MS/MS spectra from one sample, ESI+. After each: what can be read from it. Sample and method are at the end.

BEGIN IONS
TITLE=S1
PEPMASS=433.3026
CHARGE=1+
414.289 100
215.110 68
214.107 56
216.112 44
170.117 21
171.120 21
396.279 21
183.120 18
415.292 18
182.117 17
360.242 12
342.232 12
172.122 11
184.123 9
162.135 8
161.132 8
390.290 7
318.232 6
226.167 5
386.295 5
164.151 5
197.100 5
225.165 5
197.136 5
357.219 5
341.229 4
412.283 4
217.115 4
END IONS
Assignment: Fragments with one fitting formula: 170.117 C9H16NO2+, 161.132 C12H17+. Formula: undetermined. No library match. It comes off at 8.6 min.

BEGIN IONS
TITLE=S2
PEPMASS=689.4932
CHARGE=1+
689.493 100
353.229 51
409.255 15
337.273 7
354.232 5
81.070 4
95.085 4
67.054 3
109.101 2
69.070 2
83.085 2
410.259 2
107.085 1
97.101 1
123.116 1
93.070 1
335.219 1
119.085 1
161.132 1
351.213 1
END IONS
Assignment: Best ion formula, uncertain: C39H70NaO8+. Another ion of the same compound would help confirm this. It comes off at 8.6 min.
Peak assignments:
67.054 = C5H7+
69.070 = C5H9+
81.070 = C6H9+
95.085 = C7H11+
109.101 = C8H13+
337.273 = C21H37O3+
353.229 = C18H34NaO5+
409.255 = C21H38NaO6+
689.493 = C39H70NaO8+ (precursor)

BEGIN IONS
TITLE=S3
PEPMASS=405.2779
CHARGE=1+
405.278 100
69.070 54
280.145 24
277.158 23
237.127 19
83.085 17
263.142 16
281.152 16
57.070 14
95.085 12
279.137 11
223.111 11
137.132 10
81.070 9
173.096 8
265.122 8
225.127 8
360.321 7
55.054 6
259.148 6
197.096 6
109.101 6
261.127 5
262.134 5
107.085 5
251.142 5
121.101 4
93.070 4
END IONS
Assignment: Best ion formula, uncertain: C28H37O2+. It comes off at 8.6 min.
Peak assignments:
55.054 = C4H7+
57.070 = C4H9+
69.070 = C5H9+
81.070 = C6H9+
83.085 = C6H11+
93.070 = C7H9+
95.085 = C7H11+
107.085 = C8H11+
109.101 = C8H13+
137.132 = C10H17+
173.096 = C12H13O+
197.096 = C14H13O+
223.111 = C16H15O+
225.127 = C16H17O+
237.127 = C17H17O+
251.142 = C18H19O+
259.148 = C20H19+
261.127 = C19H17O+
263.142 = C19H19O+
265.122 = C18H17O2+
277.158 = C20H21O+
279.137 = C19H19O2+
280.145 = C19H20O2+•
281.152 = C19H21O2+
405.278 = C28H37O2+ (precursor)

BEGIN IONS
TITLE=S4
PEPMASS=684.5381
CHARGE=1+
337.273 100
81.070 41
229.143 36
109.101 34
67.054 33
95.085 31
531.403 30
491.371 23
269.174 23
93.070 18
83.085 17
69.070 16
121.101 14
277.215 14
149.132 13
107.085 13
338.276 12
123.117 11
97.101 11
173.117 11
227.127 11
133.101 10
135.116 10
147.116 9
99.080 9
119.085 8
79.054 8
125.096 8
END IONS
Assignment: Best ion formula, uncertain: C39H74NO8+. This scan alone may not settle the call. It comes off at 8.6 min.
Peak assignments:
67.054 = C5H7+
69.070 = C5H9+
79.054 = C6H7+
81.070 = C6H9+
83.085 = C6H11+
93.070 = C7H9+
95.085 = C7H11+
97.101 = C7H13+
99.080 = C6H11O+
107.085 = C8H11+
109.101 = C8H13+
119.085 = C9H11+
123.117 = C9H15+
125.096 = C8H13O+
133.101 = C10H13+
135.116 = C10H15+
147.116 = C11H15+
149.132 = C11H17+
173.117 = C9H17O3+
227.127 = C12H19O4+
229.143 = C12H21O4+
269.174 = C15H25O4+
277.215 = C18H29O2+
337.273 = C21H37O3+

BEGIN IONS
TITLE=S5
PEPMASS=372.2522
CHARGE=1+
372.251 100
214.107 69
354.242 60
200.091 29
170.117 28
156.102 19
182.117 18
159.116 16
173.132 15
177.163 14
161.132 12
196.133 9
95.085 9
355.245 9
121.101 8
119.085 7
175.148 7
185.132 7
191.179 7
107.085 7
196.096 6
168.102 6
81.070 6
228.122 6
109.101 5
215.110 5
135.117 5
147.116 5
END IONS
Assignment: Best ion formula, uncertain: C23H34NO3+. This scan alone may not settle the call. It comes off at 8.6 min.
Peak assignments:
81.070 = C6H9+
95.085 = C7H11+
107.085 = C8H11+
109.101 = C8H13+
119.085 = C9H11+
135.117 = C10H15+
147.116 = C11H15+
156.102 = C8H14NO2+
159.116 = C12H15+
161.132 = C12H17+
168.102 = C9H14NO2+
170.117 = C9H16NO2+
173.132 = C13H17+
175.148 = C13H19+
177.163 = C13H21+
182.117 = C10H16NO2+
185.132 = C14H17+
191.179 = C14H23+
196.096 = C10H14NO3+
196.133 = C11H18NO2+
354.242 = C23H32NO2+
372.251 = C23H34NO3+ (precursor)

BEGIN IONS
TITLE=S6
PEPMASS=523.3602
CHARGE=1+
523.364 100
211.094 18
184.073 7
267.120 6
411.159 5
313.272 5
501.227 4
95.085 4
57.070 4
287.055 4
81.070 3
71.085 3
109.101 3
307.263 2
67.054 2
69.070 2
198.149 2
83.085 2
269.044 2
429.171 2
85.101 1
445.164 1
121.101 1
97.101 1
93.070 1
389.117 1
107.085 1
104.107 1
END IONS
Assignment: Fragments with one fitting formula: 109.101 C8H13+, 107.085 C8H11+, 104.107 C5H14NO+, 97.101 C7H13+, 95.085 C7H11+, 93.070 C7H9+, 85.101 C6H13+, 83.085 C6H11+, 81.070 C6H9+, 71.085 C5H11+, 69.070 C5H9+, 67.054 C5H7+, 57.070 C4H9+. Formula: undetermined. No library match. It comes off at 8.6 min.

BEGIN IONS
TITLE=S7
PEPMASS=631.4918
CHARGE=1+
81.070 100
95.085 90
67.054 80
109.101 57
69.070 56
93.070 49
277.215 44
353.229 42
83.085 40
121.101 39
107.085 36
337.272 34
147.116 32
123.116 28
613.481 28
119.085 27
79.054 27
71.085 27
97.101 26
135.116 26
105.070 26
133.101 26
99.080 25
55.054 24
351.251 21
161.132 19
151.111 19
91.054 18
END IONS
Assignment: Best ion formula, uncertain: C39H67O6+. It comes off at 8.6 min.
Peak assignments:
55.054 = C4H7+
67.054 = C5H7+
69.070 = C5H9+
71.085 = C5H11+
79.054 = C6H7+
81.070 = C6H9+
83.085 = C6H11+
91.054 = C7H7+
93.070 = C7H9+
95.085 = C7H11+
97.101 = C7H13+
99.080 = C6H11O+
105.070 = C8H9+
107.085 = C8H11+
109.101 = C8H13+
119.085 = C9H11+
123.116 = C9H15+
133.101 = C10H13+
135.116 = C10H15+
147.116 = C11H15+
151.111 = C10H15O+
161.132 = C12H17+
277.215 = C18H29O2+
337.272 = C21H37O3+
351.251 = C21H35O4+
613.481 = C39H65O5+

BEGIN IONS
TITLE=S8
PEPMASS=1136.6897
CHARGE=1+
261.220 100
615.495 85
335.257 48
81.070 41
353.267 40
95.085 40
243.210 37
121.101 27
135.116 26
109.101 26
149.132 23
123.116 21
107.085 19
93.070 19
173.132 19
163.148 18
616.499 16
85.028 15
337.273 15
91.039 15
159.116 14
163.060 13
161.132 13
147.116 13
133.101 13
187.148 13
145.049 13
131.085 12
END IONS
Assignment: Best ion formula, uncertain: C59H94N9O13+. Another ion of the same compound would help confirm this. It comes off at 8.6 min.
Peak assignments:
81.070 = C6H9+
85.028 = C4H5O2+
91.039 = C3H7O3+
93.070 = C7H9+
95.085 = C7H11+
107.085 = C8H11+
109.101 = C8H13+
123.116 = C9H15+
131.085 = C10H11+
133.101 = C10H13+
135.116 = C10H15+
145.049 = C6H9O4+
147.116 = C11H15+
149.132 = C11H17+
159.116 = C12H15+
161.132 = C12H17+
163.060 = C6H11O5+
163.148 = C12H19+
173.132 = C13H17+
187.148 = C14H19+
243.210 = C18H27+
261.220 = C18H29O+
335.257 = C21H35O3+
337.273 = C21H37O3+
353.267 = C21H37O4+

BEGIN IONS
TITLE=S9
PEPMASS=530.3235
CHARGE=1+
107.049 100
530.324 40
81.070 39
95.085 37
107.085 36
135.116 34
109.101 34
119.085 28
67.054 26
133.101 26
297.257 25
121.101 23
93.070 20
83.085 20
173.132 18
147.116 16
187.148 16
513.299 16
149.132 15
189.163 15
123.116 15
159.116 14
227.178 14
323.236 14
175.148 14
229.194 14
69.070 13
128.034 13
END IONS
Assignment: Ion C34H44NO4+, likely [M+H]+ of C34H43NO4; structure open. It comes off at 8.6 min.
Peak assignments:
67.054 = C5H7+
69.070 = C5H9+
81.070 = C6H9+
83.085 = C6H11+
93.070 = C7H9+
95.085 = C7H11+
107.049 = C7H7O+
107.085 = C8H11+
109.101 = C8H13+
119.085 = C9H11+
123.116 = C9H15+
128.034 = C5H6NO3+
133.101 = C10H13+
135.116 = C10H15+
147.116 = C11H15+
149.132 = C11H17+
159.116 = C12H15+
173.132 = C13H17+
175.148 = C13H19+
187.148 = C14H19+
189.163 = C14H21+
227.178 = C17H23+
229.194 = C17H25+
297.257 = C22H33+
323.236 = C23H31O+
513.299 = C34H41O4+
530.324 = C34H44NO4+ (precursor)

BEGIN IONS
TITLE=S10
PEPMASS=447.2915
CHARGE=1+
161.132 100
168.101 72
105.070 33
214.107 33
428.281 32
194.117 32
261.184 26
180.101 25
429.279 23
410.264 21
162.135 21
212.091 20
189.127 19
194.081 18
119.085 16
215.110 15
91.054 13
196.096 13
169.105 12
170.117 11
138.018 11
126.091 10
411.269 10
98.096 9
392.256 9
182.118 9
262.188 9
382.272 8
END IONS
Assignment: Best ion formula, uncertain: C26H40NO5+. The selected precursor is its M+1 isotope peak. It comes off at 8.6 min.

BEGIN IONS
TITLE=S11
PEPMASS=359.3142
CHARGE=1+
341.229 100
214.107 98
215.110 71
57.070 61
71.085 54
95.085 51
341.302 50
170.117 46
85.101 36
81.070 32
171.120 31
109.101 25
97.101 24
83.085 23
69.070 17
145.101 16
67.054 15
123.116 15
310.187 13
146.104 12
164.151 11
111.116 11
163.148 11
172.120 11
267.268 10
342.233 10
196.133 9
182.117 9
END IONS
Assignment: Composition C21H43O4+; not identified further. It comes off at 8.6 min.

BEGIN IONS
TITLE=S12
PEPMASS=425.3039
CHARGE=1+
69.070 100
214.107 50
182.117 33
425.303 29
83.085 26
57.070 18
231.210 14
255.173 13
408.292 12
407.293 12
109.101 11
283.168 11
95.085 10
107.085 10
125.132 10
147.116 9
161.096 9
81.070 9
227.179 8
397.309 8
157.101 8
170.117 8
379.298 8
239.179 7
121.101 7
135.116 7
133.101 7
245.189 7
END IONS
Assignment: Best ion formula, uncertain: C28H41O3+. It comes off at 8.7 min.
Peak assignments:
57.070 = C4H9+
69.070 = C5H9+
81.070 = C6H9+
83.085 = C6H11+
95.085 = C7H11+
107.085 = C8H11+
109.101 = C8H13+
125.132 = C9H17+
133.101 = C10H13+
135.116 = C10H15+
147.116 = C11H15+
157.101 = C12H13+
161.096 = C11H13O+
227.179 = C17H23+
231.210 = C17H27+
239.179 = C18H23+
245.189 = C17H25O+
255.173 = C18H23O+
283.168 = C19H23O2+
379.298 = C27H39O+
397.309 = C27H41O2+
407.293 = C28H39O2+
425.303 = C28H41O3+ (precursor)

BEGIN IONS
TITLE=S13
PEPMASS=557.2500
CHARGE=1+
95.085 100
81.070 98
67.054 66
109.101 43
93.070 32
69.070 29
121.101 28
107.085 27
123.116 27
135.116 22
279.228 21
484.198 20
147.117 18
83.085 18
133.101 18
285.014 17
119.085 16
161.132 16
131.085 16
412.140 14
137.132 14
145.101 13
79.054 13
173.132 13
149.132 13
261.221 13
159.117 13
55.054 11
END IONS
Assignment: Fragments with one fitting formula: 173.132 C13H17+, 161.132 C12H17+, 159.117 C12H15+, 149.132 C11H17+, 147.117 C11H15+, 145.101 C11H13+, 137.132 C10H17+, 135.116 C10H15+, 133.101 C10H13+, 131.085 C10H11+, 123.116 C9H15+, 119.085 C9H11+, 109.101 C8H13+, 107.085 C8H11+, 95.085 C7H11+, 93.070 C7H9+, 83.085 C6H11+, 81.070 C6H9+, 79.054 C6H7+, 69.070 C5H9+, 67.054 C5H7+, 55.054 C4H7+. Formula: undetermined. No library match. It comes off at 8.7 min.

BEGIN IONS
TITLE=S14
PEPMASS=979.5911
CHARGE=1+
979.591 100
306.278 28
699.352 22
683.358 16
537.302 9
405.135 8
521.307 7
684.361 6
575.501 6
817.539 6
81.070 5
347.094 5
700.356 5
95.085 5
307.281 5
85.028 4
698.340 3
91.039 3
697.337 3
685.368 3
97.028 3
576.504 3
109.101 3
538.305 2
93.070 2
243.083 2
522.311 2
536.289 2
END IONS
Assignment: Neutral losses: C6H10O5 to 817.539. Fragments with one fitting formula: 109.101 C8H13+, 97.028 C5H5O2+, 95.085 C7H11+, 93.070 C7H9+, 91.039 C3H7O3+, 85.028 C4H5O2+, 81.070 C6H9+. Formula: undetermined. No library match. It comes off at 8.7 min.

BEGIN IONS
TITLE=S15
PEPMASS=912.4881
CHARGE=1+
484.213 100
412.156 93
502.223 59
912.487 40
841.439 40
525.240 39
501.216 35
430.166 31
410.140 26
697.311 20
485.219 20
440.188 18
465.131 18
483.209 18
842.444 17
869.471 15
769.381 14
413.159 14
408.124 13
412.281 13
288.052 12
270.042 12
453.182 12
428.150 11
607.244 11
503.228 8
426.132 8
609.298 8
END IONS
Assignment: Formula: undetermined. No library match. It comes off at 8.7 min.

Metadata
Organism: Alternaria
MS platform: Q Exactive
Extract: ethyl acetate
Method: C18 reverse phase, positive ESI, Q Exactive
Material: fungal culture extract
Time: 3 weeks
Data set: Chemical and Genetic Fungal Diversity
Keywords: LCMS, ALTERNARIA
